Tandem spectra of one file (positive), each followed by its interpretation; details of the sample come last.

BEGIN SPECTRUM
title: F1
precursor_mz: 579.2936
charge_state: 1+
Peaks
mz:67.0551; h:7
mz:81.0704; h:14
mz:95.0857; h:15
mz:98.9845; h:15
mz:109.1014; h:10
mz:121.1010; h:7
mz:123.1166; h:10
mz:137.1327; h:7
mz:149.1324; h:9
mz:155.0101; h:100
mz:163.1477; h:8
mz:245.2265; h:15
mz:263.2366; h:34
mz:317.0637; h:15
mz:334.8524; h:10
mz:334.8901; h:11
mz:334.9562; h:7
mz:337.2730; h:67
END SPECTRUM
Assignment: Ion formula probably C27H48O11P+. Likely class: Glycerophospholipids. Retention 377 s.
Annotated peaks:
m/z 67.0551 C5H7+
m/z 81.0704 C6H9+
m/z 95.0857 C7H11+
m/z 98.9845 H4O4P+
m/z 109.1014 C8H13+
m/z 121.1010 C9H13+
m/z 123.1166 C9H15+
m/z 137.1327 C10H17+
m/z 149.1324 C11H17+
m/z 155.0101 C3H8O5P+
m/z 163.1477 C12H19+
m/z 245.2265 C18H29+
m/z 263.2366 C18H31O+
m/z 317.0637 C9H18O10P+
m/z 337.2730 C21H37O3+

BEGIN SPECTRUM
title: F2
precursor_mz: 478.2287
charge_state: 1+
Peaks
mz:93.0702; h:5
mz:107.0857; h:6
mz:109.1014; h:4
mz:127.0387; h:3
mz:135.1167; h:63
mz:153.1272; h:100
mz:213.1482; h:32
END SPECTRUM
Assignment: Ion C21H36NO11+, likely [M+NH4]+ of C21H32O11; structure open. A better scan would help confirm this. Retention 355 s.
Annotated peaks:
m/z 93.0702 C7H9+
m/z 107.0857 C8H11+
m/z 135.1167 C10H15+
m/z 153.1272 C10H17O+
m/z 213.1482 C12H21O3+

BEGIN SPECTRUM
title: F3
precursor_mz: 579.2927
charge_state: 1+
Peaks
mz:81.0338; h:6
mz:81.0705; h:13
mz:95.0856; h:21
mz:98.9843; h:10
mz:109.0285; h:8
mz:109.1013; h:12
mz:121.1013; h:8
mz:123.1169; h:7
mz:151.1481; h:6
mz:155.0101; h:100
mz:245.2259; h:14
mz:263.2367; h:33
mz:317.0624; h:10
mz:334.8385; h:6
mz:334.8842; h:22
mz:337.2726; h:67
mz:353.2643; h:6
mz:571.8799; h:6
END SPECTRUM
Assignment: Ion formula probably C27H48O11P+. Likely class: Glycerophospholipids. Retention 378 s.
Annotated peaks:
m/z 81.0338 C5H5O+
m/z 81.0705 C6H9+
m/z 95.0856 C7H11+
m/z 98.9843 H4O4P+
m/z 109.0285 C6H5O2+
m/z 109.1013 C8H13+
m/z 121.1013 C9H13+
m/z 123.1169 C9H15+
m/z 151.1481 C11H19+
m/z 155.0101 C3H8O5P+
m/z 245.2259 C18H29+
m/z 263.2367 C18H31O+
m/z 317.0624 C9H18O10P+
m/z 337.2726 C21H37O3+

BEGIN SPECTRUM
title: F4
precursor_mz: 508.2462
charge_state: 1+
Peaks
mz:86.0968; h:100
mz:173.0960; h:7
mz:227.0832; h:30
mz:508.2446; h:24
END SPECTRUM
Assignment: By mass alone: 86.0968 C5H12N+. Retention 374 s.

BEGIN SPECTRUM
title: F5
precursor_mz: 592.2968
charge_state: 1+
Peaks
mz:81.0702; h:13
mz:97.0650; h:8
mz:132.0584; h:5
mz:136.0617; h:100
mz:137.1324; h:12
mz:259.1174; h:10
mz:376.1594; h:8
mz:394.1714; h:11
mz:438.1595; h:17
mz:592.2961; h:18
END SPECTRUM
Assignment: By mass alone: 137.1324 C10H17+, 136.0617 C5H6N5+, 97.0650 C6H9O+, 81.0702 C6H9+. Retention 350 s.

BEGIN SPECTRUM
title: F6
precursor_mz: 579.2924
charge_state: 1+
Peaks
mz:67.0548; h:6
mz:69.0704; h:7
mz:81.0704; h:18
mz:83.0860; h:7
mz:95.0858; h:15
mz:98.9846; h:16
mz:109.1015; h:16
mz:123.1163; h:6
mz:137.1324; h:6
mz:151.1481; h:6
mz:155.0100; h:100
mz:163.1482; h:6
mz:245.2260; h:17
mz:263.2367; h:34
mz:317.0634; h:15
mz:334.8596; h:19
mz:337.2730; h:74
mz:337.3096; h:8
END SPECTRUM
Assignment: Ion formula probably C27H48O11P+. Likely class: Glycerophospholipids. Retention 375 s.
Annotated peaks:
m/z 67.0548 C5H7+
m/z 69.0704 C5H9+
m/z 81.0704 C6H9+
m/z 83.0860 C6H11+
m/z 95.0858 C7H11+
m/z 98.9846 H4O4P+
m/z 109.1015 C8H13+
m/z 123.1163 C9H15+
m/z 137.1324 C10H17+
m/z 151.1481 C11H19+
m/z 155.0100 C3H8O5P+
m/z 163.1482 C12H19+
m/z 245.2260 C18H29+
m/z 263.2367 C18H31O+
m/z 317.0634 C9H18O10P+
m/z 337.2730 C21H37O3+
m/z 337.3096 C22H41O2+

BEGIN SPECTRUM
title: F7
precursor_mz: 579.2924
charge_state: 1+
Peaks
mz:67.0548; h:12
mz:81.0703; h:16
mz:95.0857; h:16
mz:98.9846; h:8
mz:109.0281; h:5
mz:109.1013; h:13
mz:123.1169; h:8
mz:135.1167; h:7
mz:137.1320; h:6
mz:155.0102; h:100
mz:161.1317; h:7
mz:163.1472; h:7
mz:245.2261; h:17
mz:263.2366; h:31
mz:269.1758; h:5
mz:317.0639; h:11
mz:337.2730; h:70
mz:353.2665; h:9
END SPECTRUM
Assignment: Ion formula probably C27H48O11P+. Likely class: Glycerophospholipids. Retention 382 s.
Annotated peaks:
m/z 67.0548 C5H7+
m/z 81.0703 C6H9+
m/z 95.0857 C7H11+
m/z 98.9846 H4O4P+
m/z 109.0281 C6H5O2+
m/z 109.1013 C8H13+
m/z 123.1169 C9H15+
m/z 135.1167 C10H15+
m/z 137.1320 C10H17+
m/z 155.0102 C3H8O5P+
m/z 161.1317 C12H17+
m/z 163.1472 C12H19+
m/z 245.2261 C18H29+
m/z 263.2366 C18H31O+
m/z 317.0639 C9H18O10P+
m/z 337.2730 C21H37O3+

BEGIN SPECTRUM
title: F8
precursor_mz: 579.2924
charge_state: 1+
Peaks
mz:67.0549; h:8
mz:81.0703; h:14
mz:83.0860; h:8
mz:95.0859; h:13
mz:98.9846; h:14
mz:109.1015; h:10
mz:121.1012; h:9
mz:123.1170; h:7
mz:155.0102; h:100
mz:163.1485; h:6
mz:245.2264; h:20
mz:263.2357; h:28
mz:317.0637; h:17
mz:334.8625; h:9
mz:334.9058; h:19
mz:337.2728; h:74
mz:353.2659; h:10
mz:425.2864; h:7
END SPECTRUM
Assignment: Ion formula probably C27H48O11P+. Likely class: Glycerophospholipids. Retention 381 s.
Annotated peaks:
m/z 67.0549 C5H7+
m/z 81.0703 C6H9+
m/z 83.0860 C6H11+
m/z 95.0859 C7H11+
m/z 98.9846 H4O4P+
m/z 109.1015 C8H13+
m/z 121.1012 C9H13+
m/z 123.1170 C9H15+
m/z 155.0102 C3H8O5P+
m/z 163.1485 C12H19+
m/z 245.2264 C18H29+
m/z 317.0637 C9H18O10P+
m/z 337.2728 C21H37O3+

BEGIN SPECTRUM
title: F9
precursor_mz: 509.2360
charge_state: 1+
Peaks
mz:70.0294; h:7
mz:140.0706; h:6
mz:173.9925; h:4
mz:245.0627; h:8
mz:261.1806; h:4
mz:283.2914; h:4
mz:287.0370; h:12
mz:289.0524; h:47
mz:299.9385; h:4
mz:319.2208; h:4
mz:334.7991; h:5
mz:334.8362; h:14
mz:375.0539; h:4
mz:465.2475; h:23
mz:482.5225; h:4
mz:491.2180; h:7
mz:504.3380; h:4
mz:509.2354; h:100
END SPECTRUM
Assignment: Ion C24H38NaO10+, likely [M+Na]+ of C24H38O10; structure open. A better scan would help confirm this. Retention 365 s.
Annotated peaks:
m/z 245.0627 C8H14NaO7+
m/z 287.0370 C9H12NaO9+
m/z 289.0524 C9H14NaO9+
m/z 509.2354 C24H38NaO10+ precursor

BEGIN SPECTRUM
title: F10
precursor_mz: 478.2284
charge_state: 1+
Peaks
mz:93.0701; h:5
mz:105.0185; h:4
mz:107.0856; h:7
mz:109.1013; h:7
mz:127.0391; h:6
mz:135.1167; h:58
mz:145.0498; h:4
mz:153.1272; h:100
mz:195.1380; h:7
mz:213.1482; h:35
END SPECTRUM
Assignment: Ion C21H36NO11+, likely [M+NH4]+ of C21H32O11; structure open. A better scan would help confirm this. Retention 355 s.
Annotated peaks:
m/z 93.0701 C7H9+
m/z 107.0856 C8H11+
m/z 109.1013 C8H13+
m/z 127.0391 C6H7O3+
m/z 135.1167 C10H15+
m/z 153.1272 C10H17O+
m/z 195.1380 C12H19O2+
m/z 213.1482 C12H21O3+

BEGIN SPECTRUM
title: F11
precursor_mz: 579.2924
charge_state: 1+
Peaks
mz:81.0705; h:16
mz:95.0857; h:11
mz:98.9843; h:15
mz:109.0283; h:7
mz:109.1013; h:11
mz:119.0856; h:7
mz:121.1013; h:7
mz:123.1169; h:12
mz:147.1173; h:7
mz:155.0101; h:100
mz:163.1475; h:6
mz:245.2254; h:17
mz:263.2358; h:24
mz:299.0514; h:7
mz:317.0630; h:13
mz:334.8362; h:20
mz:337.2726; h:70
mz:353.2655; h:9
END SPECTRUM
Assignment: Ion formula probably C27H48O11P+. Likely class: Glycerophospholipids. Retention 383 s.
Annotated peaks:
m/z 81.0705 C6H9+
m/z 95.0857 C7H11+
m/z 98.9843 H4O4P+
m/z 109.0283 C6H5O2+
m/z 109.1013 C8H13+
m/z 119.0856 C9H11+
m/z 121.1013 C9H13+
m/z 123.1169 C9H15+
m/z 147.1173 C11H15+
m/z 155.0101 C3H8O5P+
m/z 163.1475 C12H19+
m/z 245.2254 C18H29+
m/z 263.2358 C18H31O+
m/z 317.0630 C9H18O10P+
m/z 337.2726 C21H37O3+

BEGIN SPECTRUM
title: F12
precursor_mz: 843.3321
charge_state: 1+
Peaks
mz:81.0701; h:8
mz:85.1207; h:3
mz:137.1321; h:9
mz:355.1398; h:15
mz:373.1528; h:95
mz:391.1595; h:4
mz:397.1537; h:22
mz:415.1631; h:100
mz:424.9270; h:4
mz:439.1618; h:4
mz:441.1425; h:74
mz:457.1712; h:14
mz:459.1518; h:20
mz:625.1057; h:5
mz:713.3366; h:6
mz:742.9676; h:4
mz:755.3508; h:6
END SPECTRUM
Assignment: By mass alone: 137.1321 C10H17+, 81.0701 C6H9+. Retention 357 s.

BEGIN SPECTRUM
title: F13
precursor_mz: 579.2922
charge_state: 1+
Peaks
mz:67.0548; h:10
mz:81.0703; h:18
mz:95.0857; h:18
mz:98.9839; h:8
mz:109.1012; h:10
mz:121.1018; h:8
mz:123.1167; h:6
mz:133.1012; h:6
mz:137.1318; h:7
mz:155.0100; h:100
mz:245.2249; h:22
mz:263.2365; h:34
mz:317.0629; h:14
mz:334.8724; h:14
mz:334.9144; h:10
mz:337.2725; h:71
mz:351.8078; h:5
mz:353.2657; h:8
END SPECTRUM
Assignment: Ion formula probably C27H48O11P+. Likely class: Glycerophospholipids. Retention 383 s.
Annotated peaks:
m/z 67.0548 C5H7+
m/z 81.0703 C6H9+
m/z 95.0857 C7H11+
m/z 98.9839 H4O4P+
m/z 109.1012 C8H13+
m/z 121.1018 C9H13+
m/z 123.1167 C9H15+
m/z 133.1012 C10H13+
m/z 137.1318 C10H17+
m/z 155.0100 C3H8O5P+
m/z 263.2365 C18H31O+
m/z 317.0629 C9H18O10P+
m/z 337.2725 C21H37O3+

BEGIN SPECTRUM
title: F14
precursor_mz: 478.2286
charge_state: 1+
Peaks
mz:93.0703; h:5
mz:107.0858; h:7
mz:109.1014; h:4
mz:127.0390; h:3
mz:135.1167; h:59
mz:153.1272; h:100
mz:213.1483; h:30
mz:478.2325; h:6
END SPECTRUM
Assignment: Ion C21H36NO11+, likely [M+NH4]+ of C21H32O11; structure open. A better scan would help confirm this. Retention 354 s.
Annotated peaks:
m/z 93.0703 C7H9+
m/z 107.0858 C8H11+
m/z 109.1014 C8H13+
m/z 135.1167 C10H15+
m/z 153.1272 C10H17O+
m/z 213.1483 C12H21O3+
m/z 478.2325 C21H36NO11+ precursor

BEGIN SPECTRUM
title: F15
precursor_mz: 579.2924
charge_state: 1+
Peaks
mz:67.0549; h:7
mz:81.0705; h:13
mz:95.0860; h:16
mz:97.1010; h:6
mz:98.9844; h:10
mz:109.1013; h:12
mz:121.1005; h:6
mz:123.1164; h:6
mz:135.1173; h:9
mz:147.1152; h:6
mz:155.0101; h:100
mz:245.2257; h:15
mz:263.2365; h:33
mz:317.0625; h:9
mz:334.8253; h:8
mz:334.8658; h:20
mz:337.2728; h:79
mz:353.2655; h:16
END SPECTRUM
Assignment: Ion formula probably C27H48O11P+. Likely class: Glycerophospholipids. Retention 375 s.
Annotated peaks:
m/z 67.0549 C5H7+
m/z 81.0705 C6H9+
m/z 95.0860 C7H11+
m/z 97.1010 C7H13+
m/z 98.9844 H4O4P+
m/z 109.1013 C8H13+
m/z 121.1005 C9H13+
m/z 123.1164 C9H15+
m/z 135.1173 C10H15+
m/z 155.0101 C3H8O5P+
m/z 245.2257 C18H29+
m/z 263.2365 C18H31O+
m/z 317.0625 C9H18O10P+
m/z 337.2728 C21H37O3+

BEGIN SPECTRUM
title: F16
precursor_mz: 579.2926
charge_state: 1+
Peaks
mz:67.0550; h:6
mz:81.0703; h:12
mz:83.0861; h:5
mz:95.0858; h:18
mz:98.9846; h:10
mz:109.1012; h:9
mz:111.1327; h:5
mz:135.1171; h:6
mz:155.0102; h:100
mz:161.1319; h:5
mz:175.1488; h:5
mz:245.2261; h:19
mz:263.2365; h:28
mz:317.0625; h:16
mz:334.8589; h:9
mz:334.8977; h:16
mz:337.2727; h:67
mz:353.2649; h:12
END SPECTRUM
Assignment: Ion formula probably C27H48O11P+. Likely class: Glycerophospholipids. Retention 379 s.
Annotated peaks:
m/z 67.0550 C5H7+
m/z 81.0703 C6H9+
m/z 83.0861 C6H11+
m/z 95.0858 C7H11+
m/z 98.9846 H4O4P+
m/z 109.1012 C8H13+
m/z 135.1171 C10H15+
m/z 155.0102 C3H8O5P+
m/z 161.1319 C12H17+
m/z 175.1488 C13H19+
m/z 245.2261 C18H29+
m/z 263.2365 C18H31O+
m/z 317.0625 C9H18O10P+
m/z 337.2727 C21H37O3+

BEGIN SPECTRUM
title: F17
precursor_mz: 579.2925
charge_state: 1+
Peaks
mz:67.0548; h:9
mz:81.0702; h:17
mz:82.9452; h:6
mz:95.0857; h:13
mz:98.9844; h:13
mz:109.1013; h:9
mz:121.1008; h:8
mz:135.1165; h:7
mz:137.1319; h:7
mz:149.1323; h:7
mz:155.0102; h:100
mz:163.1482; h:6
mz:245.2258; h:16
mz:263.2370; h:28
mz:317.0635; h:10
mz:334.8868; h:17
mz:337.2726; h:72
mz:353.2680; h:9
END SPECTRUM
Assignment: Ion formula probably C27H48O11P+. Likely class: Glycerophospholipids. Retention 381 s.
Annotated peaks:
m/z 67.0548 C5H7+
m/z 81.0702 C6H9+
m/z 95.0857 C7H11+
m/z 98.9844 H4O4P+
m/z 109.1013 C8H13+
m/z 121.1008 C9H13+
m/z 135.1165 C10H15+
m/z 137.1319 C10H17+
m/z 149.1323 C11H17+
m/z 155.0102 C3H8O5P+
m/z 163.1482 C12H19+
m/z 245.2258 C18H29+
m/z 263.2370 C18H31O+
m/z 317.0635 C9H18O10P+
m/z 337.2726 C21H37O3+
m/z 353.2680 C21H37O4+

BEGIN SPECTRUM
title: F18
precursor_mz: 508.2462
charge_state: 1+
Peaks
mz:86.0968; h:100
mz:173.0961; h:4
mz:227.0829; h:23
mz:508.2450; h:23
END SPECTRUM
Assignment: By mass alone: 86.0968 C5H12N+. Candidate ion formulas, none certain: C21H44NNaO7PS+, score 0.12. Retention 373 s.

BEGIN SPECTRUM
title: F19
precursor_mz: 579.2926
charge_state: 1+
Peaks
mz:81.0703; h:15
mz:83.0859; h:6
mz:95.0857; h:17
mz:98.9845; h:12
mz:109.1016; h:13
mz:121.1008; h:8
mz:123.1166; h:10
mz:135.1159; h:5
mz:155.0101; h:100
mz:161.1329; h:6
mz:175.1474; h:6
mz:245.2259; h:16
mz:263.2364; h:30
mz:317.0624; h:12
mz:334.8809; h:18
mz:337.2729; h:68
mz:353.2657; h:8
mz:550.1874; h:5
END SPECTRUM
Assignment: Ion formula probably C27H48O11P+. Likely class: Glycerophospholipids. Retention 379 s.
Annotated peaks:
m/z 81.0703 C6H9+
m/z 83.0859 C6H11+
m/z 95.0857 C7H11+
m/z 98.9845 H4O4P+
m/z 109.1016 C8H13+
m/z 121.1008 C9H13+
m/z 123.1166 C9H15+
m/z 135.1159 C10H15+
m/z 155.0101 C3H8O5P+
m/z 161.1329 C12H17+
m/z 175.1474 C13H19+
m/z 245.2259 C18H29+
m/z 263.2364 C18H31O+
m/z 317.0624 C9H18O10P+
m/z 337.2729 C21H37O3+

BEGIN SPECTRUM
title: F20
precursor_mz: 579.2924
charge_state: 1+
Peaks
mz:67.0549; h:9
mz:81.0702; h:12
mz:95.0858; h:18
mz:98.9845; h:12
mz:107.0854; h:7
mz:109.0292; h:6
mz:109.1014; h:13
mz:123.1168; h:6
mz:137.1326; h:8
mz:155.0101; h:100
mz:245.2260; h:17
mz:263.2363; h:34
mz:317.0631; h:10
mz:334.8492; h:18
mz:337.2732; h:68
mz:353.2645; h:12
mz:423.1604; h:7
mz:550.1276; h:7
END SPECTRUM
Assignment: Ion formula probably C27H48O11P+. Likely class: Glycerophospholipids. Retention 374 s.
Annotated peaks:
m/z 67.0549 C5H7+
m/z 81.0702 C6H9+
m/z 95.0858 C7H11+
m/z 98.9845 H4O4P+
m/z 107.0854 C8H11+
m/z 109.0292 C6H5O2+
m/z 109.1014 C8H13+
m/z 123.1168 C9H15+
m/z 137.1326 C10H17+
m/z 155.0101 C3H8O5P+
m/z 245.2260 C18H29+
m/z 263.2363 C18H31O+
m/z 317.0631 C9H18O10P+
m/z 337.2732 C21H37O3+

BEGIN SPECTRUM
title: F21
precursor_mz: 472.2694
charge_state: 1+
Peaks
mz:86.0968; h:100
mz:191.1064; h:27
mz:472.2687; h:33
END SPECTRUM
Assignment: Ion formula probably C27H38NO6+. A better scan would help confirm this. Retention 375 s.
Annotated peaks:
m/z 86.0968 C5H12N+
m/z 191.1064 C12H15O2+
m/z 472.2687 C27H38NO6+ precursor

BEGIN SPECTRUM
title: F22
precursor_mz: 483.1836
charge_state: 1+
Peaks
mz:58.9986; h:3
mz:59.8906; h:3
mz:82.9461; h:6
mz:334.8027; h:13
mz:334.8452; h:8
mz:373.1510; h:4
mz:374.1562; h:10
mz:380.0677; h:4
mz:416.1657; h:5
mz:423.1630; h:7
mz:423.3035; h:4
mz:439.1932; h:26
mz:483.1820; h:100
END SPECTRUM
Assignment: Ion C21H32NaO11+, likely [M+Na]+ of C21H32O11; structure open. A better scan would help confirm this. Retention 360 s.
Annotated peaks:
m/z 374.1562 C17H26O9+•
m/z 423.1630 C19H28NaO9+
m/z 439.1932 C20H32NaO9+
m/z 483.1820 C21H32NaO11+ precursor

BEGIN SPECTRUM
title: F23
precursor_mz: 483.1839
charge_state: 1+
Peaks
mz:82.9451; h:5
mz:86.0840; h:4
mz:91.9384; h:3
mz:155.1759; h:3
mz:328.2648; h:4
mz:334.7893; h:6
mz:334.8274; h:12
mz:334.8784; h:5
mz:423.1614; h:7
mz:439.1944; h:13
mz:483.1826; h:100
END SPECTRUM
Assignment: Ion formula probably C21H32NaO11+. A better scan would help confirm this. Retention 356 s.

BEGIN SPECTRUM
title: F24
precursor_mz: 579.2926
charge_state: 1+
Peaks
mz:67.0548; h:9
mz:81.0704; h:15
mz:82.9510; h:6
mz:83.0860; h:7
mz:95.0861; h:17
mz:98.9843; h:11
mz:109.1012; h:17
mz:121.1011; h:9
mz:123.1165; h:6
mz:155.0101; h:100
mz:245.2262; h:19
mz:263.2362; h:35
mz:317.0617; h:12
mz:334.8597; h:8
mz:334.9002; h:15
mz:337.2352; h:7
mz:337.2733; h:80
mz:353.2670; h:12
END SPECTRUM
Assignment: Ion formula probably C27H48O11P+. Likely class: Glycerophospholipids. Retention 380 s.
Annotated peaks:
m/z 67.0548 C5H7+
m/z 81.0704 C6H9+
m/z 83.0860 C6H11+
m/z 95.0861 C7H11+
m/z 98.9843 H4O4P+
m/z 109.1012 C8H13+
m/z 121.1011 C9H13+
m/z 123.1165 C9H15+
m/z 155.0101 C3H8O5P+
m/z 245.2262 C18H29+
m/z 263.2362 C18H31O+
m/z 337.2733 C21H37O3+

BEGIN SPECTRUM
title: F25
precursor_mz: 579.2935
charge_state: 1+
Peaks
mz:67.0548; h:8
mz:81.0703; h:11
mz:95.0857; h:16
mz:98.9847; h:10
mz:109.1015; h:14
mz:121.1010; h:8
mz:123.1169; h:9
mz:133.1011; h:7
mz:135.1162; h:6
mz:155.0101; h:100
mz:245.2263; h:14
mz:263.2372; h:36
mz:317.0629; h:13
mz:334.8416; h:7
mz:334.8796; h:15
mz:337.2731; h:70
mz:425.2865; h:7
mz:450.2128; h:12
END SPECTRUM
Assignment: Ion formula probably C27H48O11P+. Likely class: Glycerophospholipids. Retention 377 s.
Annotated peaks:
m/z 67.0548 C5H7+
m/z 81.0703 C6H9+
m/z 95.0857 C7H11+
m/z 98.9847 H4O4P+
m/z 109.1015 C8H13+
m/z 121.1010 C9H13+
m/z 123.1169 C9H15+
m/z 133.1011 C10H13+
m/z 135.1162 C10H15+
m/z 155.0101 C3H8O5P+
m/z 245.2263 C18H29+
m/z 263.2372 C18H31O+
m/z 317.0629 C9H18O10P+
m/z 337.2731 C21H37O3+

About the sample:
Source: Silphium terebinthinaceum
Instrument: Orbitrap Fusion
Sample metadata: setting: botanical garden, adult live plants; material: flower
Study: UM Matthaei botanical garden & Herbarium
Tags: Plant peptides
